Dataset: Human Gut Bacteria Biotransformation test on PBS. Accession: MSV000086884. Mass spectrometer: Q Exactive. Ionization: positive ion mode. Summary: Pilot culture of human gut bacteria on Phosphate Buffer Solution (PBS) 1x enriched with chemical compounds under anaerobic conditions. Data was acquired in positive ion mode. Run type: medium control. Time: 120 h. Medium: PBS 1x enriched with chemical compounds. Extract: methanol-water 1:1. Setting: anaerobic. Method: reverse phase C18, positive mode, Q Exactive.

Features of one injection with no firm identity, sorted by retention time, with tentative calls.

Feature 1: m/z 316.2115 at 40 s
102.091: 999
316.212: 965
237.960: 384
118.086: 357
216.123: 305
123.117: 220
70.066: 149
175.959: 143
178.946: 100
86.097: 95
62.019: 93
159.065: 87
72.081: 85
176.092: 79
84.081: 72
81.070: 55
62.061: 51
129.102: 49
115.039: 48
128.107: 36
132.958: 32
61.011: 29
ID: Tentative composition C16H30NO5+. A better scan would help confirm this.
Annotated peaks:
- 62.061 C2H8NO+
- 70.066 C4H8N+
- 72.081 C4H10N+
- 81.070 C6H9+
- 84.081 C5H10N+
- 86.097 C5H12N+
- 102.091 C5H12NO+
- 115.039 C5H7O3+
- 118.086 C5H12NO2+
- 123.117 C9H15+
- 159.065 C7H11O4+
- 176.092 C7H14NO4+
- 216.123 C10H18NO4+
- 316.212 precursor
Candidates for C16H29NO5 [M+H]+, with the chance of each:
- COC(=O)CCC(=O)OCCN1C(C)(C)CC(O)CC1(C)C (0.27)
- C=C(CC(=O)OC)OOCCN1C(C)(C)CC(O)CC1(C)C (0.11)
- something else (0.62)

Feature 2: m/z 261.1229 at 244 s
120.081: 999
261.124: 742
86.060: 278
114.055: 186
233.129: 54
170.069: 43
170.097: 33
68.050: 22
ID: Likely cyclo(Phe-4-Hyp), O=C1C(Cc2ccccc2)N=C(O)C2CC(O)CN12 (C14H16N2O3, [M+H]+). Likely class: Carboxylic acids and derivatives.
Annotated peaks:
- 86.060 C4H8NO+
- 114.055 C5H8NO2+
- 120.081 C8H10N+ phenylalanine immonium
- 233.129 C13H17N2O2+ loss of CO
- 261.124 precursor
Candidates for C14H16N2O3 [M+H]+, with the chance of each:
- cyclo(Phe-4-Hyp), O=C1C(Cc2ccccc2)N=C(O)C2CC(O)CN12 (0.73)
- cyclo(-L-Phe-D-6-Hyp), O=C1C(Cc2ccccc2)N=C(O)C2(O)CCCN12 (0.10)
- something else (0.17)

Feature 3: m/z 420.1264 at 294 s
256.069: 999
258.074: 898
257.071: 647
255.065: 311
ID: Mass differences fit C6H10O5 to 258.074. Tentative formulas, best first: C16H26N3O6S2+ (96% of fragment height). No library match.

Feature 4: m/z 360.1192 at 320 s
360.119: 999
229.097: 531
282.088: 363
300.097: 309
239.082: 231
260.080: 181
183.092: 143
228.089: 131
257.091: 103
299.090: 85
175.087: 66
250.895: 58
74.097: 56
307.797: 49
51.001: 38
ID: Tentative composition C17H18N3O6+.
Annotated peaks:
- 175.087 C10H11N2O+
- 183.092 C12H11N2+
- 228.089 C13H12N2O2+•
- 229.097 C13H13N2O2+
- 239.082 C14H11N2O2+
- 257.091 C14H13N2O3+
- 260.080 C13H12N2O4+•
- 282.088 C15H12N3O3+ loss of C2H6O3
- 299.090 C15H13N3O4+•
- 300.097 C15H14N3O4+ loss of C2H4O2
- 360.119 precursor

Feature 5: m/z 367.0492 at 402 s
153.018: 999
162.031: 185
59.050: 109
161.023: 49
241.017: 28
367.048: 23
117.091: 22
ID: Tentative formulas, best first: C16H15O8S+ (100% of fragment height). If right, neutral C16H14O8S, [M+H]+. Assuming C16H15O8S+: main product ions: 161.023 C9H5O3+, 153.018 C7H5O4+, 59.050 C3H7O+. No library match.

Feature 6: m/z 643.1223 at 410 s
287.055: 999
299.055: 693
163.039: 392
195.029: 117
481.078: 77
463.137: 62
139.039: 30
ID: Tentative formulas, best first: C20H27N4O20+ (93% of fragment height). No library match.

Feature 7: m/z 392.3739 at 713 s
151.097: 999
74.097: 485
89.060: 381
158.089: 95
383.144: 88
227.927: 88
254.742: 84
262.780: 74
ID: No confident formula. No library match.
